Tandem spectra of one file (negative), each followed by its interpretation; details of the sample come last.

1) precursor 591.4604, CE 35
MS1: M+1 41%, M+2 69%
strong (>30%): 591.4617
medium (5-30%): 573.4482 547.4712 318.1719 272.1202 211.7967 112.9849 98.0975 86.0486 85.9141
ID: The ion is C36H63O6-. This scan alone may not settle the call. tR 2.4 min.

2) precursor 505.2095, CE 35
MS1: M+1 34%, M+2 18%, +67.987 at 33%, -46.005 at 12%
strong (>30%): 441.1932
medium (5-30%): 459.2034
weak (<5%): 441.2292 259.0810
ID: Candidate ion formulas, none certain: C25H34N2O7P-, score 0.14. Precursor loses CH2O2 + H2O to 441.1932. tR 2.4 min.

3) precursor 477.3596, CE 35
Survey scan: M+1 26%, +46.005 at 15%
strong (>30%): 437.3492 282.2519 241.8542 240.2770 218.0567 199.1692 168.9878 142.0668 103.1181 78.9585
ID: Best ion formula, uncertain: C29H49O5-. This ion alone may not settle the call. Much of the strong signal is not assigned to this ion. tR 2.4 min.

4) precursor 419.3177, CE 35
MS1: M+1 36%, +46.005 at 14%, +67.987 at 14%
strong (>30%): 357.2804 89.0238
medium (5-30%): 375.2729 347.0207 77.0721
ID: Candidate ion formulas, none certain: C26H43O4-, score 0.57. The first would be C26H44O4 as [M-H]-. If C26H43O4-: main product ions: 357.2804 C24H37O2-, 89.0238 C3H5O3-. tR 2.4 min.

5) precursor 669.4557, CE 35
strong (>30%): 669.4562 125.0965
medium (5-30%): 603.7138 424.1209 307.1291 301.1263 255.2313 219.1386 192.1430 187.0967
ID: Best ion formula, uncertain: C37H65O10-. tR 2.5 min.
Peak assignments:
125.0965 = C8H13O-
187.0967 = C9H15O4-
219.1386 = C14H19O2-
255.2313 = C16H31O2-
301.1263 = C14H21O7-
669.4562 = precursor

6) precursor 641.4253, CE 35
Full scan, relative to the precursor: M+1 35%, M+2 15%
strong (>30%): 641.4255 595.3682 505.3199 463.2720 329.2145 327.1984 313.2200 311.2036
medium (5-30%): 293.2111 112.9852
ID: Best ion formula, uncertain: C36H65O5S2-. tR 2.5 min.

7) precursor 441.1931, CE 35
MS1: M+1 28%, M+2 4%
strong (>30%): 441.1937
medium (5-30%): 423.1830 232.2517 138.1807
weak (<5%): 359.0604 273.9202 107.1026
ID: Likely Cc1[nH]c(C=C2C(=O)Nc3ccc(F)cc32)c(C)c1C(=O)NCC(O)CN1CCOCC1 (C23H27FN4O4, [M-H]-). tR 2.5 min.

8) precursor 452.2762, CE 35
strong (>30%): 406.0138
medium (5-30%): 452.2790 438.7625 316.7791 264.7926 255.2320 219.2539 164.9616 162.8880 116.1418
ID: Best ion formula, uncertain: C21H43NO7P-. This scan alone may not settle the call. Much of the strong signal is not assigned to this ion. The spectrum may be mixed. tR 2.5 min.

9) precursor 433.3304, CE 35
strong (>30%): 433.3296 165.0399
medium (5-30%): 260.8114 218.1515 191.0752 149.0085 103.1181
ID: Best ion formula, uncertain: C27H45O4-. This scan alone may not settle the call. tR 2.5 min.

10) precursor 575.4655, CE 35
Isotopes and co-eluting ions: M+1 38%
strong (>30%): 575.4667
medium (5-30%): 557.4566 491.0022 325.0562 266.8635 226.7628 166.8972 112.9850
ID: Best ion formula, uncertain: C36H63O5-. This scan alone may not settle the call. tR 2.5 min.

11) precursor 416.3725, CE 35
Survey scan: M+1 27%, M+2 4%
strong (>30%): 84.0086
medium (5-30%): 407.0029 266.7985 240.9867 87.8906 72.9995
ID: Candidate ion formulas, none certain: C24H50NO4-, score 0.08. tR 2.5 min.

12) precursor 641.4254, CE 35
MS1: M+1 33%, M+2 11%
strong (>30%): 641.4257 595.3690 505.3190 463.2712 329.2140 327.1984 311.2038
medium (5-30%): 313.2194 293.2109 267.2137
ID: Best ion formula, uncertain: C36H65O5S2-. tR 2.6 min.
Peak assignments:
267.2137 = C17H31S-
293.2109 = C18H29O3-
311.2038 = C18H31O2S-
313.2194 = C18H33O2S-
641.4257 = precursor

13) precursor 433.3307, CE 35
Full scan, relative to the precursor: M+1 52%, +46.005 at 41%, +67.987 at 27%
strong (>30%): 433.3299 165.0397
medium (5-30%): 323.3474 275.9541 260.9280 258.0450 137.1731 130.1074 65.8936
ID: Best ion formula, uncertain: C27H45O4-. This scan alone may not settle the call. Much of the strong signal is not assigned to this ion. tR 2.6 min.

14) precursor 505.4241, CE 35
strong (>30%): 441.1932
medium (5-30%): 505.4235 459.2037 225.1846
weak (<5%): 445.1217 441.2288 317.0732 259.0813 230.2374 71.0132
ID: Best ion formula, uncertain: C32H57O4-. Much of the strong signal is not assigned to this ion. The spectrum may be mixed. tR 2.6 min.

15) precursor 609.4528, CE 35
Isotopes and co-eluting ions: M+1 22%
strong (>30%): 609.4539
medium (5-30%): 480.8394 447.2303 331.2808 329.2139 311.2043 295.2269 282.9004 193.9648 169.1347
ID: Best ion formula, uncertain: C36H63O7-. What was isolated is the M+2 isotope of that ion. tR 2.6 min.

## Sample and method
Sample origin: Homo sapiens
MS platform: Obitrap ID-X Tribrid
Sample metadata: material: tibial bone; clinical group: deceased body donor; time: 219 days post-mortem; method: HILIC, negative ESI, metabolomics; decomposition stage: Skeletonised
Study: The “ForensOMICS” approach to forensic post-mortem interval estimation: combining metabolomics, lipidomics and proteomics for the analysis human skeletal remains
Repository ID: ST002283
